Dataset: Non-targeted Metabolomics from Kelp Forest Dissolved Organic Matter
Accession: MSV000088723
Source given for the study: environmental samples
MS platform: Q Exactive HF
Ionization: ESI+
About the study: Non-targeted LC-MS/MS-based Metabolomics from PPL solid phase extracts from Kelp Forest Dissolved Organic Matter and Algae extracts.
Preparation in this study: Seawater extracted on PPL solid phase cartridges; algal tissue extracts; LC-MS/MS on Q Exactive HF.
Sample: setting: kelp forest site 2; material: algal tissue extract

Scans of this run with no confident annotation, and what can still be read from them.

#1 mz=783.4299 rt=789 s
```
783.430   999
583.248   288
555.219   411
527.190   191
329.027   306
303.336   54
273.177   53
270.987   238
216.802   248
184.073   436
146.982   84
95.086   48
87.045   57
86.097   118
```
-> Low-mass fragments fit 95.086 C7H11+, 86.097 C5H12N+. No formula scored well. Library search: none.

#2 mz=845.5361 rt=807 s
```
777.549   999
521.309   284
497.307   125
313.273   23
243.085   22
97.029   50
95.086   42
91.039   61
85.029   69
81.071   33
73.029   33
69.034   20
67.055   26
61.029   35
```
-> Low-mass fragments fit 91.039 C3H7O3+, 85.029 C4H5O2+. No formula scored well. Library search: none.

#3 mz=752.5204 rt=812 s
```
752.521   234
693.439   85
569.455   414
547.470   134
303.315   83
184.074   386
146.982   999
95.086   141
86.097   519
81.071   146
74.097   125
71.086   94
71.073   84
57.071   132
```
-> C40H76NNaO8P+; most likely C40H76NO8P as [M+Na]+. No structure assigned. Class: Glycerophospholipids.
Fragment ions: 57.071 C4H9+ | 71.086 C5H11+ | 74.097 C4H12N+ | 81.071 C6H9+ | 86.097 C5H12N+ | 95.086 C7H11+ | 146.982 C2H5NaO4P+ | 547.470 C33H64NaO4+ | 752.521 C40H76NNaO8P+ (precursor)

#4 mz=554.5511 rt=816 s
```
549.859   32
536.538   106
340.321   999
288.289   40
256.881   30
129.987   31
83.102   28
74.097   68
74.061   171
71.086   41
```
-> Ion formula C35H72NO3+; adduct and structure open.
